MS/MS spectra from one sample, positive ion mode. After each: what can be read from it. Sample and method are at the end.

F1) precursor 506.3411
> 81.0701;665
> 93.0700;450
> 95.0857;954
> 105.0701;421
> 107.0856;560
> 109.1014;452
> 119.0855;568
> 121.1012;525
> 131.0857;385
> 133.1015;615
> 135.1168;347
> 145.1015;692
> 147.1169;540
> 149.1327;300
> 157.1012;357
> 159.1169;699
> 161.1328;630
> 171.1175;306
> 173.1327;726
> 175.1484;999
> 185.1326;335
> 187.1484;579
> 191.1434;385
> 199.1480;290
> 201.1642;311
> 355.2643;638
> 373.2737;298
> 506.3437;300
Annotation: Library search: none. Formula: undetermined. By mass alone: 173.1327 C13H17+, 171.1175 C13H15+, 161.1328 C12H17+, 159.1169 C12H15+, 157.1012 C12H13+, 149.1327 C11H17+, 147.1169 C11H15+, 145.1015 C11H13+, 135.1168 C10H15+, 133.1015 C10H13+, 131.0857 C10H11+, 121.1012 C9H13+, 119.0855 C9H11+, 109.1014 C8H13+, 107.0856 C8H11+, 105.0701 C8H9+, 95.0857 C7H11+, 93.0700 C7H9+, 81.0701 C6H9+. tR 244 s.

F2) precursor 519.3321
> 81.0701;309 <C6H9+>
> 93.0700;155 <C7H9+>
> 95.0857;458 <C7H11+>
> 105.0703;130 <C8H9+>
> 107.0856;305 <C8H11+>
> 109.0652;380 <C7H9O+>
> 109.1014;300 <C8H13+>
> 117.0699;121 <C9H9+>
> 119.0857;240 <C9H11+>
> 121.1010;442 <C9H13+>
> 123.0805;127 <C8H11O+>
> 133.1012;309 <C10H13+>
> 135.0809;108 <C9H11O+>
> 135.1172;113 <C10H15+>
> 140.0683;999
> 145.1016;142 <C11H13+>
> 147.1169;236 <C11H15+>
> 151.1117;151 <C10H15O+>
> 159.1168;322 <C12H15+>
> 161.1326;308 <C12H17+>
> 173.1330;302 <C13H17+>
> 175.1494;230 <C13H19+>
> 177.0545;265 <C10H9O3+>
> 187.1483;260 <C14H19+>
> 199.1481;151 <C15H19+>
> 201.1270;144 <C14H17O+>
> 219.1386;498 <C14H19O2+>
> 471.3118;117 <C29H43O5+ loss of CH4O2>
Annotation: Tentative composition C30H47O7+. Confidence 0.50. tR 247 s.

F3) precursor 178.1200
> 58.0657;188 <C3H8N+ loss of C8H8O>
> 59.0497;5
> 59.0690;6
> 59.0735;19
> 73.0288;23
> 81.0702;6
> 88.0216;8
> 91.0543;94 <C7H7+ loss of C4H9NO>
> 92.0577;7
> 105.0335;5
> 119.0493;445 <C8H7O+ loss of C3H9N>
> 120.0526;37
> 122.0601;11
> 145.0283;6
> 149.0236;5
> 178.1228;999 <precursor>
Annotation: Likely formula C11H15NO ([M+H]+, ion C11H16NO+). Confidence 0.79. tR 252 s.

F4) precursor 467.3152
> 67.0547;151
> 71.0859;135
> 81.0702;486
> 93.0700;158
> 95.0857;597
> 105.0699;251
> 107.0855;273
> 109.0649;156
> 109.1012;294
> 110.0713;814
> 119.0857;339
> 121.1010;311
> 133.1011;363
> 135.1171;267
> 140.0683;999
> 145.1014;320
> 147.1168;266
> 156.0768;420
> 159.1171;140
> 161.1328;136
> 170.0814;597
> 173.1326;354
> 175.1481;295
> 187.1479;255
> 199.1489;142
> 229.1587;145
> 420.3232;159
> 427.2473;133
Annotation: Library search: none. Formula: undetermined. By mass alone: 173.1326 C13H17+, 161.1328 C12H17+, 159.1171 C12H15+, 147.1168 C11H15+, 145.1014 C11H13+, 135.1171 C10H15+, 133.1011 C10H13+, 121.1010 C9H13+, 119.0857 C9H11+, 109.1012 C8H13+, 107.0855 C8H11+, 105.0699 C8H9+, 95.0857 C7H11+, 93.0700 C7H9+, 81.0702 C6H9+, 71.0859 C5H11+, 67.0547 C5H7+. tR 242 s.

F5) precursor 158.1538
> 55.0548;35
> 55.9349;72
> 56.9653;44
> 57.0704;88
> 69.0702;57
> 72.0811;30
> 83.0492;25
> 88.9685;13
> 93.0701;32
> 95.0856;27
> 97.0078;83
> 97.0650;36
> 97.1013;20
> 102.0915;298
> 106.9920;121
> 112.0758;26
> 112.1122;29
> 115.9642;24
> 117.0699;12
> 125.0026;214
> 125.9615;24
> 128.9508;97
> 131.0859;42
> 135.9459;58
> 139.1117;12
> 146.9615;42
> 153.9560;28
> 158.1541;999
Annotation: Likely formula C9H19NO ([M+H]+, ion C9H20NO+). tR 244 s.

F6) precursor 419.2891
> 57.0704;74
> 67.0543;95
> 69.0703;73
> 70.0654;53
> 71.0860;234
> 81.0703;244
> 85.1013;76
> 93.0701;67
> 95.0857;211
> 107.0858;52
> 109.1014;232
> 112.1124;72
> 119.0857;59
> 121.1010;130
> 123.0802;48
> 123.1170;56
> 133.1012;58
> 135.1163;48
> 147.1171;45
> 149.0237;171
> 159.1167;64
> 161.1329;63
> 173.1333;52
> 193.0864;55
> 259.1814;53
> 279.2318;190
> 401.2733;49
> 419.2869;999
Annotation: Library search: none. Tentative formulas, best first: C24H39N2O4+ (100% of fragment height). By mass alone: 173.1333 C13H17+, 161.1329 C12H17+, 159.1167 C12H15+, 147.1171 C11H15+, 135.1163 C10H15+, 133.1012 C10H13+, 123.1170 C9H15+, 121.1010 C9H13+, 119.0857 C9H11+, 112.1124 C7H14N+, 109.1014 C8H13+, 107.0858 C8H11+, 95.0857 C7H11+, 93.0701 C7H9+, 85.1013 C6H13+, 81.0703 C6H9+, 71.0860 C5H11+, 70.0654 C4H8N+, 69.0703 C5H9+, 67.0543 C5H7+, 57.0704 C4H9+. Commonly read as 70.0654 (proline immonium), though other structures fit. tR 249 s.

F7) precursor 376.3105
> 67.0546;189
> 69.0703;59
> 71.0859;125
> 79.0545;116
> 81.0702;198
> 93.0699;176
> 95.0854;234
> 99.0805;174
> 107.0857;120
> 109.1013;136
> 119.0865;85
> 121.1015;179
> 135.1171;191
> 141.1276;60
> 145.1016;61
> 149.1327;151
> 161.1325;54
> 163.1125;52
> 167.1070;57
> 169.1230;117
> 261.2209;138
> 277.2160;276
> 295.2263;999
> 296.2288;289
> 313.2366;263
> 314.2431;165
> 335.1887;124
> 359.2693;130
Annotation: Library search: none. Formula: undetermined. By mass alone: 169.1230 C10H17O2+, 163.1125 C11H15O+, 161.1325 C12H17+, 149.1327 C11H17+, 145.1016 C11H13+, 135.1171 C10H15+, 121.1015 C9H13+, 119.0865 C9H11+, 109.1013 C8H13+, 107.0857 C8H11+, 95.0854 C7H11+, 93.0699 C7H9+, 81.0702 C6H9+, 79.0545 C6H7+, 71.0859 C5H11+, 69.0703 C5H9+, 67.0546 C5H7+. tR 252 s.

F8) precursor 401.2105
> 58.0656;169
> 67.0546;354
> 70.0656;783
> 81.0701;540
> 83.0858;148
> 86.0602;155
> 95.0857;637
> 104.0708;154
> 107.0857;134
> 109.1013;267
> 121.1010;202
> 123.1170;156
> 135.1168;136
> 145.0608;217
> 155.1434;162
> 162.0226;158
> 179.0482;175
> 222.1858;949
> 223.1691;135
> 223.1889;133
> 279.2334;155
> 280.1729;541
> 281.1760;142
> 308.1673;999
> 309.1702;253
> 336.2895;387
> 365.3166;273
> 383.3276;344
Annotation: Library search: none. Tentative formulas, best first: C19H33N2O5S+ (85% of fragment height). By mass alone: 145.0608 C5H9N2O3+, 135.1168 C10H15+, 123.1170 C9H15+, 121.1010 C9H13+, 109.1013 C8H13+, 107.0857 C8H11+, 104.0708 C4H10NO2+, 95.0857 C7H11+, 86.0602 C4H8NO+, 83.0858 C6H11+, 81.0701 C6H9+, 70.0656 C4H8N+, 67.0546 C5H7+, 58.0656 C3H8N+. Commonly read as 70.0656 (proline immonium), though other structures fit. tR 247 s.

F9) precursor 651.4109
> 81.0701;163 <C6H9+>
> 95.0857;459 <C7H11+>
> 107.0857;270 <C8H11+>
> 109.1013;369 <C8H13+>
> 111.0807;121 <C7H11O+>
> 119.0857;172 <C9H11+>
> 121.1013;251 <C9H13+>
> 133.1014;220 <C10H13+>
> 135.1169;307 <C10H15+>
> 141.0184;999 <C6H5O4+>
> 147.1169;140 <C11H15+>
> 149.1328;260 <C11H17+>
> 159.0291;158 <C6H7O5+>
> 159.1173;125 <C12H15+>
> 161.1329;148 <C12H17+>
> 163.1483;140 <C12H19+>
> 175.1483;222 <C13H19+>
> 177.1637;150 <C13H21+>
> 189.1638;208 <C14H21+>
> 191.1794;156 <C14H23+>
> 201.1639;225 <C15H21+>
> 203.1797;259 <C15H23+>
> 215.1801;139 <C16H23+>
> 219.1747;196 <C15H23O+>
> 421.3464;218 <C30H45O+>
> 439.3571;312 <C30H47O2+>
> 440.3603;120
> 457.3683;203 <C30H49O3+ loss of C6H10O7>
Annotation: Tentative composition C36H59O10+. Confidence 0.50. tR 251 s.

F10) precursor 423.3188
> 81.0702;39 <C6H9+>
> 93.0700;24 <C7H9+>
> 95.0857;82 <C7H11+>
> 97.0286;41 <C5H5O2+>
> 105.0699;28 <C8H9+>
> 107.0857;52 <C8H11+>
> 109.1013;57 <C8H13+>
> 119.0856;38 <C9H11+>
> 121.1011;35 <C9H13+>
> 123.1169;24 <C9H15+>
> 124.0395;26 <C6H6NO2+>
> 133.1014;48 <C10H13+>
> 135.1163;32 <C10H15+>
> 145.1013;21 <C11H13+>
> 147.1171;38 <C11H15+>
> 149.1326;22 <C11H17+>
> 159.1175;34 <C12H15+>
> 161.1331;22 <C12H17+>
> 173.1328;23 <C13H17+>
> 175.1483;22 <C13H19+>
> 189.1639;21 <C14H21+>
> 201.1634;33 <C15H21+>
> 203.1804;19 <C15H23+>
> 335.2374;19
> 353.2481;118
> 371.2592;111
> 404.2140;171
> 423.3198;999 <precursor>
Annotation: Tentative composition C24H43N2O4+. A better scan would help confirm this. Confidence 0.67. tR 250 s.

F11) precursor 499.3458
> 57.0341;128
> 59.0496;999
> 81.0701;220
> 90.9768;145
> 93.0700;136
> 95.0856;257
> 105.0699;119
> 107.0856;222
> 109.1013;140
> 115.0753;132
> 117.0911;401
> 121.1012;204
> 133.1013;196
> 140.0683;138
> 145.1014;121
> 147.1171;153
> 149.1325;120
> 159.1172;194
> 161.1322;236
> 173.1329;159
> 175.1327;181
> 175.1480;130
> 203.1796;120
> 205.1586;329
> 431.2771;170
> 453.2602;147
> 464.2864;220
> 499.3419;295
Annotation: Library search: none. Formula: undetermined. By mass alone: 173.1329 C13H17+, 161.1322 C12H17+, 159.1172 C12H15+, 149.1325 C11H17+, 147.1171 C11H15+, 145.1014 C11H13+, 133.1013 C10H13+, 121.1012 C9H13+, 109.1013 C8H13+, 107.0856 C8H11+, 105.0699 C8H9+, 95.0856 C7H11+, 93.0700 C7H9+, 81.0701 C6H9+, 59.0496 C3H7O+, 57.0341 C3H5O+. tR 244 s.

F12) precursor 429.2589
> 60.0813;119
> 67.0545;40 <C5H7+>
> 69.0701;38 <C5H9+>
> 81.0701;96 <C6H9+>
> 83.0856;37 <C6H11+>
> 85.0286;335 <C4H5O2+>
> 93.0702;60 <C7H9+>
> 95.0855;88 <C7H11+>
> 105.0696;44 <C8H9+>
> 107.0854;81 <C8H11+>
> 109.1013;53 <C8H13+>
> 119.0857;61 <C9H11+>
> 121.1013;115 <C9H13+>
> 131.0857;35 <C10H11+>
> 133.1016;69 <C10H13+>
> 134.0451;82
> 135.1168;60 <C10H15+>
> 137.0958;36 <C9H13O+>
> 144.1018;33
> 145.1009;48 <C11H13+>
> 147.1169;63 <C11H15+>
> 149.1322;34 <C11H17+>
> 159.1173;59 <C12H15+>
> 161.1326;65 <C12H17+>
> 213.1633;34 <C16H21+>
> 231.1744;36 <C16H23O+ loss of C8H15NaO4>
> 249.1844;91
> 429.2600;999 <precursor>
Annotation: Tentative composition C24H38NaO5+. A better scan would help confirm this. Confidence 0.81. tR 243 s.

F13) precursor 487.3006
> 81.0702;296 <C6H9+>
> 95.0858;657 <C7H11+>
> 105.0701;353 <C8H9+>
> 107.0856;516 <C8H11+>
> 109.1014;362 <C8H13+>
> 119.0857;668 <C9H11+>
> 121.1014;379 <C9H13+>
> 131.0854;295 <C10H11+>
> 133.1013;490 <C10H13+>
> 145.1014;656 <C11H13+>
> 147.1169;481 <C11H15+>
> 149.1325;283 <C11H17+>
> 157.1016;352 <C12H13+>
> 159.1171;789 <C12H15+>
> 161.1327;999 <C12H17+>
> 171.1172;565 <C13H15+>
> 173.1327;641 <C13H17+>
> 175.1489;358 <C13H19+>
> 185.1326;505 <C14H17+>
> 187.1484;989 <C14H19+>
> 189.1640;305 <C14H21+>
> 199.1487;731 <C15H19+>
> 201.1641;466 <C15H21+>
> 233.1543;370 <C15H21O2+>
> 245.1542;504 <C16H21O2+>
> 405.2810;297
> 423.2896;320 <C26H40NaO3+ loss of CH2O2 + H2O>
> 469.2921;395 <C27H42NaO5+ loss of H2O>
Annotation: Tentative composition C27H44NaO6+. Another ion of the same compound would help confirm this. Confidence 0.54. tR 248 s.

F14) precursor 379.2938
> 67.0546;193 <C5H7+>
> 69.0703;71 <C5H9+>
> 70.0655;97 <C4H8N+>
> 72.0811;541 <C4H10N+>
> 81.0701;221 <C6H9+>
> 86.0967;114 <C5H12N+>
> 95.0856;143 <C7H11+>
> 107.0854;55 <C8H11+>
> 109.1012;112 <C8H13+>
> 123.1170;92 <C9H15+>
> 147.0804;95 <C10H11O+>
> 149.1328;67 <C11H17+>
> 163.0758;99 <C10H11O2+>
> 175.0754;72 <C11H11O2+>
> 227.1796;79
> 245.1903;119 <C17H25O+ loss of C5H14N2O2>
> 255.1741;67
> 261.2215;56 <C18H29O+ loss of C4H10N2O2>
> 273.1846;139
> 279.2316;366 <C18H31O2+ loss of C4H8N2O>
> 280.2348;88
> 290.2109;96 <C18H28NO2+ loss of C4H11NO>
> 297.2416;156 <C18H33O3+ loss of C4H6N2>
> 344.2586;361 <C22H34NO2+ loss of H2O + NH3>
> 345.2630;96
> 361.2852;999 <C22H37N2O2+ loss of H2O>
> 362.2892;272
> 379.2959;460 <precursor>
Annotation: Tentative composition C22H39N2O3+. Confidence 0.79. tR 241 s.

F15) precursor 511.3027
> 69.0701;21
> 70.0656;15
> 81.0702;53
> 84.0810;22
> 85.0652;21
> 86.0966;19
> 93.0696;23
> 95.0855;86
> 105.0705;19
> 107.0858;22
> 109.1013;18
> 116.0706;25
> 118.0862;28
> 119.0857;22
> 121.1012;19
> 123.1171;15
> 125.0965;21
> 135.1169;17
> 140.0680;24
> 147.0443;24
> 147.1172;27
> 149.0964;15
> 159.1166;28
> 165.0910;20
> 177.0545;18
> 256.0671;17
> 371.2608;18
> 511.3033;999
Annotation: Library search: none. Tentative formulas, best first: C26H43N2O8+ (95% of fragment height). By mass alone: 159.1166 C12H15+, 147.1172 C11H15+, 135.1169 C10H15+, 123.1171 C9H15+, 121.1012 C9H13+, 119.0857 C9H11+, 118.0862 C5H12NO2+, 116.0706 C5H10NO2+, 109.1013 C8H13+, 107.0858 C8H11+, 105.0705 C8H9+, 95.0855 C7H11+, 93.0696 C7H9+, 86.0966 C5H12N+, 84.0810 C5H10N+, 81.0702 C6H9+, 70.0656 C4H8N+, 69.0701 C5H9+. Commonly read as 86.0966 (leucine or isoleucine immonium), 84.0810 (lysine or pipecolate immonium), 70.0656 (proline immonium), though other structures fit. tR 242 s.

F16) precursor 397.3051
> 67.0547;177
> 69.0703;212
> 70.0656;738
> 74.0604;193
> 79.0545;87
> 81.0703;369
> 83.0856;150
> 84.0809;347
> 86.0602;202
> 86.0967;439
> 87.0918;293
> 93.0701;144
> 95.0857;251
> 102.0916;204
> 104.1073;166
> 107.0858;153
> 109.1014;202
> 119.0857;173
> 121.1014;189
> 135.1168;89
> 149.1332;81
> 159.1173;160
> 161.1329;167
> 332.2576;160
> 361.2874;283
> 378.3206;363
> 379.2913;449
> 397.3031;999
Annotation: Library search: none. Formula: undetermined. By mass alone: 161.1329 C12H17+, 159.1173 C12H15+, 149.1332 C11H17+, 135.1168 C10H15+, 121.1014 C9H13+, 119.0857 C9H11+, 109.1014 C8H13+, 107.0858 C8H11+, 104.1073 C5H14NO+, 95.0857 C7H11+, 93.0701 C7H9+, 87.0918 C4H11N2+, 86.0967 C5H12N+, 86.0602 C4H8NO+, 84.0809 C5H10N+, 83.0856 C6H11+, 81.0703 C6H9+, 79.0545 C6H7+, 74.0604 C3H8NO+, 70.0656 C4H8N+, 69.0703 C5H9+, 67.0547 C5H7+. Commonly read as 104.1073 (choline), 86.0967 (leucine or isoleucine immonium), 84.0809 (lysine or pipecolate immonium), though other structures fit. tR 249 s.

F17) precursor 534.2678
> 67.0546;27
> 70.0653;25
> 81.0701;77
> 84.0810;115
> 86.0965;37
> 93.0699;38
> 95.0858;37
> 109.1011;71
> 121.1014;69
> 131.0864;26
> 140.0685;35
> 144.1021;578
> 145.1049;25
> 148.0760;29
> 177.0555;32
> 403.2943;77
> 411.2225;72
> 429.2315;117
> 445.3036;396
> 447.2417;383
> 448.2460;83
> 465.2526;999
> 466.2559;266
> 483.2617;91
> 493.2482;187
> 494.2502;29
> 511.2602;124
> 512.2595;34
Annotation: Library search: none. Formula: undetermined. By mass alone: 121.1014 C9H13+, 109.1011 C8H13+, 84.0810 C5H10N+, 81.0701 C6H9+. tR 246 s.

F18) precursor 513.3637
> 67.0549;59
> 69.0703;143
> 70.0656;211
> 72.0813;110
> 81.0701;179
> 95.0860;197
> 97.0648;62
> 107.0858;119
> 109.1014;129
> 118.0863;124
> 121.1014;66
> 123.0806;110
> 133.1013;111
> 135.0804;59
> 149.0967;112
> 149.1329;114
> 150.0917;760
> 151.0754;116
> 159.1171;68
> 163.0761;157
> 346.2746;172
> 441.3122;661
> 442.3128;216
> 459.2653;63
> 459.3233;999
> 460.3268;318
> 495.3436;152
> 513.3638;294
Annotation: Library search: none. Formula: undetermined. By mass alone: 159.1171 C12H15+, 149.1329 C11H17+, 149.0967 C10H13O+, 133.1013 C10H13+, 121.1014 C9H13+, 118.0863 C5H12NO2+, 109.1014 C8H13+, 107.0858 C8H11+, 95.0860 C7H11+, 81.0701 C6H9+, 72.0813 C4H10N+, 70.0656 C4H8N+, 69.0703 C5H9+, 67.0549 C5H7+. Commonly read as 70.0656 (proline immonium), though other structures fit. tR 249 s.

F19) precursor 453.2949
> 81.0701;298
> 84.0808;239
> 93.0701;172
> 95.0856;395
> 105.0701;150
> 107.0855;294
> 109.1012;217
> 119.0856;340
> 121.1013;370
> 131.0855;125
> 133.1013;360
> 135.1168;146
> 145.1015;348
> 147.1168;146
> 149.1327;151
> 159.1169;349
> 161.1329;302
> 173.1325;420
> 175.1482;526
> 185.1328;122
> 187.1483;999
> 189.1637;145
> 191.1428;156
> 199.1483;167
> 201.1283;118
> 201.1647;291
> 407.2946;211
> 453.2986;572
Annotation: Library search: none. Tentative formulas, best first: C24H41N2O6+ (96% of fragment height). If right, neutral C24H40N2O6, [M+H]+. If C24H41N2O6+: assigned ions: 201.1647 C15H21+, 201.1283 C14H17O+, 199.1483 C15H19+, 191.1428 C13H19O+, 189.1637 C14H21+, 187.1483 C14H19+, 185.1328 C14H17+, 175.1482 C13H19+, 173.1325 C13H17+, 161.1329 C12H17+, 159.1169 C12H15+, 149.1327 C11H17+, 147.1168 C11H15+, 145.1015 C11H13+, 135.1168 C10H15+, 133.1013 C10H13+, 131.0855 C10H11+, 121.1013 C9H13+, 119.0856 C9H11+, 109.1012 C8H13+, 107.0855 C8H11+, 105.0701 C8H9+, 95.0856 C7H11+, 93.0701 C7H9+, 84.0808 C5H10N+, 81.0701 C6H9+. tR 242 s.

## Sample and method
Species: Mus musculus
Instrument: Q Exactive
Study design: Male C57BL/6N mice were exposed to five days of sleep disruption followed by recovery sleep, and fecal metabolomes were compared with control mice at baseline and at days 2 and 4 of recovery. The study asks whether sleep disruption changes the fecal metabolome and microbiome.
Material: feces
Method: C18 UHPLC, Q Exactive, positive mode
Strain: C57BL/6N
Data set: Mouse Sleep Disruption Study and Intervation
